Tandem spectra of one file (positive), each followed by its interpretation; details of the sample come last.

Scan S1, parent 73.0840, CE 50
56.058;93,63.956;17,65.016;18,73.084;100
Ion formula C4H10N+; adduct and structure open. What was isolated is the M+1 isotope of that ion. RT = 1065 s

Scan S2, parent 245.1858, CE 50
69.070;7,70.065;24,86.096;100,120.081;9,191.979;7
Tentatively H-Leu-Ile-OH, CCC(C)C(NC(=O)C(N)CC(C)C)C(=O)O or a related isomer (C12H24N2O3, [M+H]+). Class: Carboxylic acids and derivatives. RT = 1066 s.
Peak formulas, by exact mass: 69.070 C5H9+; 70.065 C4H8N+; 86.096 C5H12N+; 120.081 C8H10N+

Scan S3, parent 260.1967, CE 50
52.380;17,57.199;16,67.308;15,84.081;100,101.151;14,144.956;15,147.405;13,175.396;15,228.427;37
Ion formula C12H26N3O3+; adduct and structure open. A better scan would help confirm this. Much of the strong signal is not assigned to this ion. RT = 1066 s

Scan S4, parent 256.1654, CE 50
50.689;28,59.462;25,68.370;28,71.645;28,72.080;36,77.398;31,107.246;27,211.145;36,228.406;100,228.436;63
Ion formula C12H22N3O3+; adduct and structure open. A better scan would help confirm this. Much of the strong signal is not assigned to this ion. RT = 1066 s

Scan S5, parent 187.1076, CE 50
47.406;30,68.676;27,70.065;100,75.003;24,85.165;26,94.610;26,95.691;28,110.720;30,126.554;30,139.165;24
C8H15N2O3+; most likely C8H14N2O3 as [M+H]+. No structure assigned. Much of the strong signal is not assigned to this ion. RT = 1066 s

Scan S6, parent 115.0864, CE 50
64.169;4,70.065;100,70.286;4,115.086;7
Ion formula C5H11N2O+; adduct and structure open. Class: Carboxylic acids and derivatives. A better scan would help confirm this. RT = 1067 s.
Structure candidates, most likely first: Ornithine, NCCCC(N)C(=O)O as [M+H-H2O]+, p=30%; prolinamide, NC(=O)C1CCCN1 as [M+H]+, p=5%; 3-aminopiperidin-2-one, NC1CCCNC1=O as [M+H]+, p=3%; something else, p=62%
Peak formulas, by exact mass: 70.065 C4H8N+ (loss of CH3NO); 115.086 precursor

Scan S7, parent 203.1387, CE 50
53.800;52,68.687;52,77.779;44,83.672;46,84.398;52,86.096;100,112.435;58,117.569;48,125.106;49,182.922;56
Best ion formula, uncertain: C9H19N2O3+. Much of the strong signal is not assigned to this ion. RT = 1067 s

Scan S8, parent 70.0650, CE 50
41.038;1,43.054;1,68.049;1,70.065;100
Ion formula C4H8N+; adduct and structure open. RT = 1067 s.
Peak formulas, by exact mass: 41.038 C3H5+ (loss of CH3N); 43.054 C3H7+ (loss of HCN); 70.065 precursor

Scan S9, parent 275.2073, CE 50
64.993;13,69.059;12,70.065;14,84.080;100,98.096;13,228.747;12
C12H27N4O3+; most likely C12H26N4O3 as [M+H]+. No structure assigned. Class: Carboxylic acids and derivatives. RT = 1068 s.
Peak formulas, by exact mass: 70.065 C4H8N+; 84.080 C5H10N+; 98.096 C6H12N+

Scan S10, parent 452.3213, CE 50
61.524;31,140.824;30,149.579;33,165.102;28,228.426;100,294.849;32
Best ion formula, uncertain: C22H46NO8+. A better scan would help confirm this. Much of the strong signal is not assigned to this ion. RT = 1068 s

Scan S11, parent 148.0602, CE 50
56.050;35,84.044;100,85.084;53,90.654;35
[M+H]+ of C5H9NO4; best candidate, uncertain: glutamic acid, NC(CCC(=O)O)C(=O)O. Class: Carboxylic acids and derivatives. The spectrum may be mixed. RT = 1068 s.
Structure candidates for C5H9NO4 [M+H]+, most likely first: glutamic acid, NC(CCC(=O)O)C(=O)O, p=63%; something else, p=37%
Peak formulas, by exact mass: 56.050 C3H6N+ (loss of C2H4O4); 84.044 C4H6NO+ (loss of CH2O2 + H2O)

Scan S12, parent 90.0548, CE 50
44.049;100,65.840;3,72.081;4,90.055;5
[M+H]+ of C3H7NO2; best candidate, uncertain: Alanine, CC(N)C(=O)O. Class: Carboxylic acids and derivatives. RT = 1068 s.
Structure candidates for C3H7NO2 [M+H]+, most likely first: Alanine, CC(N)C(=O)O, p=51%; Sarcosine, CNCC(=O)O, p=13%; something else, p=36%
Peak formulas, by exact mass: 44.049 C2H6N+ (loss of CH2O2); 90.055 precursor

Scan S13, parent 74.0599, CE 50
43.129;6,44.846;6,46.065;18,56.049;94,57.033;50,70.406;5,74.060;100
C3H8NO+; most likely C3H7NO as [M+H]+. No structure assigned. RT = 1068 s.
Structure candidates for C3H7NO [M+H]+, most likely first: Aminoacetone, CC(=O)CN, p=39%; Propanamide, CCC(N)=O, p=9%; 2-aminoprop-2-en-1-ol, C=C(N)CO, p=3%; something else, p=49%
Peak formulas, by exact mass: 46.065 C2H8N+ (loss of CO); 56.049 C3H6N+ (loss of H2O); 57.033 C3H5O+ (loss of NH3); 74.060 precursor

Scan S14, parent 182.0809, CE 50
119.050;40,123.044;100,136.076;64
Tentatively Tyrosine, NC(Cc1ccc(O)cc1)C(=O)O or a related isomer (C9H11NO3, [M+H]+). RT = 1068 s.
Structure candidates for C9H11NO3 [M+H]+, most likely first: Tyrosine, NC(Cc1ccc(O)cc1)C(=O)O, p=43%; Adrenalone, CNCC(=O)c1ccc(O)c(O)c1, p=8%; o-Tyrosine, NC(Cc1ccccc1O)C(=O)O, p=4%; 3-Hydroxyphenylalanine, NC(Cc1cccc(O)c1)C(=O)O, p=3%; something else, p=42%
Peak formulas, by exact mass: 123.044 C7H7O2+ (loss of C2H5NO); 136.076 C8H10NO+ (loss of CH2O2)

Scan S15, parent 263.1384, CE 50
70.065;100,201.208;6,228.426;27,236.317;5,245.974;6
C14H19N2O3+; most likely C14H18N2O3 as [M+H]+. No structure assigned. A better scan would help confirm this. RT = 1069 s.
Structure candidates for C14H18N2O3 [M+H]+, most likely first: Prolylyphenylalanine, O=C(O)C(Cc1ccccc1)NC(=O)C1CCCN1, p=29%; something else, p=71%
Peak formulas, by exact mass: 70.065 C4H8N+

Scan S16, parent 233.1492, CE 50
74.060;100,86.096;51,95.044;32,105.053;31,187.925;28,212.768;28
Best ion formula, uncertain: C10H21N2O4+. Class: Carboxylic acids and derivatives. RT = 1069 s.
Peak formulas, by exact mass: 74.060 C3H8NO+; 86.096 C5H12N+

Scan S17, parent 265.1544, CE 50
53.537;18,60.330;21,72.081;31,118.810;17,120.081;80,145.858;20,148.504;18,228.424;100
Ion formula C14H21N2O3+; adduct and structure open. Much of the strong signal is not assigned to this ion. RT = 1069 s

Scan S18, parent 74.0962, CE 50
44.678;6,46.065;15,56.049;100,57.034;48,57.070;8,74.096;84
C4H12N+; most likely C4H11N as [M+H]+. No structure assigned. The spectrum may be mixed. RT = 1069 s

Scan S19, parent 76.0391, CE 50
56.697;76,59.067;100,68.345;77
Best ion formula, uncertain: C2H6NO2+. A better scan would help confirm this. Much of the strong signal is not assigned to this ion. RT = 1069 s

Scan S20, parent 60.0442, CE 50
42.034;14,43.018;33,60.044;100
Likely Acetamide, CC(N)=O (C2H5NO, [M+H]+). Class: Carboximidic acids and derivatives. RT = 1070 s.
Structure candidates for C2H5NO [M+H]+, most likely first: Acetamide, CC(N)=O, p=81%; something else, p=19%
Peak formulas, by exact mass: 42.034 C2H4N+ (loss of H2O); 43.018 C2H3O+ (loss of NH3); 60.044 precursor

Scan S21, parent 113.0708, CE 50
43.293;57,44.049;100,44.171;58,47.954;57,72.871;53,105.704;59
Ion formula C5H9N2O+; adduct and structure open. A better scan would help confirm this. Much of the strong signal is not assigned to this ion. RT = 1071 s

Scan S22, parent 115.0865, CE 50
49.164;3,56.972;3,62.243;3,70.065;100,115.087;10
Ion formula C5H11N2O+; adduct and structure open. Class: Carboxylic acids and derivatives. A better scan would help confirm this. RT = 1071 s.
Structure candidates, most likely first: Ornithine, NCCCC(N)C(=O)O as [M+H-H2O]+, p=30%; prolinamide, NC(=O)C1CCCN1 as [M+H]+, p=6%; 3-aminopiperidin-2-one, NC1CCCNC1=O as [M+H]+, p=4%; something else, p=60%
Peak formulas, by exact mass: 70.065 C4H8N+ (loss of CH3NO); 115.087 precursor

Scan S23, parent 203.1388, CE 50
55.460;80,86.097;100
C9H19N2O3+; most likely C9H18N2O3 as [M+H]+. No structure assigned. Class: Carboxylic acids and derivatives. A better scan would help confirm this. RT = 1071 s.
Structure candidates for C9H18N2O3 [M+H]+, most likely first: Ala-Leu, CC(C)CC(NC(=O)C(C)N)C(=O)O, p=31%; Ala-Ile, CCC(C)C(NC(=O)C(C)N)C(=O)O, p=5%; Leu-ala, CC(C)CC(N)C(=O)NC(C)C(=O)O, p=5%; something else, p=59%
Peak formulas, by exact mass: 86.097 C5H12N+

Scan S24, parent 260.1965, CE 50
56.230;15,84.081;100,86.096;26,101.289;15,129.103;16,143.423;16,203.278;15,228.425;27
C12H26N3O3+; most likely C12H25N3O3 as [M+H]+. No structure assigned. Class: Carboxylic acids and derivatives. RT = 1071 s.
Peak formulas, by exact mass: 84.081 C5H10N+; 86.096 C5H12N+

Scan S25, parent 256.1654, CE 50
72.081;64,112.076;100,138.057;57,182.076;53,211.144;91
Best ion formula, uncertain: C12H22N3O3+. RT = 1071 s.
Peak formulas, by exact mass: 72.081 C4H10N+; 112.076 C6H10NO+; 211.144 C11H19N2O2+ (loss of CH3NO)

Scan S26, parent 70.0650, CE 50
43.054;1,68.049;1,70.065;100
Ion formula C4H8N+; adduct and structure open. RT = 1072 s.
Peak formulas, by exact mass: 43.054 C3H7+ (loss of HCN); 70.065 precursor

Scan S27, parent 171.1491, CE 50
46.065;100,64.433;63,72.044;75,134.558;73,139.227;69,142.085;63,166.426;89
Best ion formula, uncertain: C9H19N2O+. Much of the strong signal is not assigned to this ion. RT = 1072 s

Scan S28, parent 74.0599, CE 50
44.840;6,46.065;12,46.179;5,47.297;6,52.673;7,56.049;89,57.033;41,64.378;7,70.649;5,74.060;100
C3H8NO+; most likely C3H7NO as [M+H]+. No structure assigned. RT = 1073 s.
Structure candidates for C3H7NO [M+H]+, most likely first: Aminoacetone, CC(=O)CN, p=39%; Propanamide, CCC(N)=O, p=9%; 2-aminoprop-2-en-1-ol, C=C(N)CO, p=3%; something else, p=49%
Peak formulas, by exact mass: 46.065 C2H8N+ (loss of CO); 56.049 C3H6N+ (loss of H2O); 57.033 C3H5O+ (loss of NH3); 74.060 precursor

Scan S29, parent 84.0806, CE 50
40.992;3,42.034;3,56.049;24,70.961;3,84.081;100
C5H10N+; most likely C5H9N as [M+H]+. No structure assigned. RT = 1073 s.
Structure candidates for C5H9N [M+H]+, most likely first: 2-Methylbutyronitrile, CCC(C)C#N, p=32%; something else, p=68%
Peak formulas, by exact mass: 42.034 C2H4N+ (loss of C3H6); 56.049 C3H6N+ (loss of C2H4); 84.081 precursor

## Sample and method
Sample origin: Escherichia coli
Instrument: Thermo Orbitrap Exploris 240
Treatment: untreated growth control
Time: 2 h
Strain: clinical isolate
Material: culture supernatant
Run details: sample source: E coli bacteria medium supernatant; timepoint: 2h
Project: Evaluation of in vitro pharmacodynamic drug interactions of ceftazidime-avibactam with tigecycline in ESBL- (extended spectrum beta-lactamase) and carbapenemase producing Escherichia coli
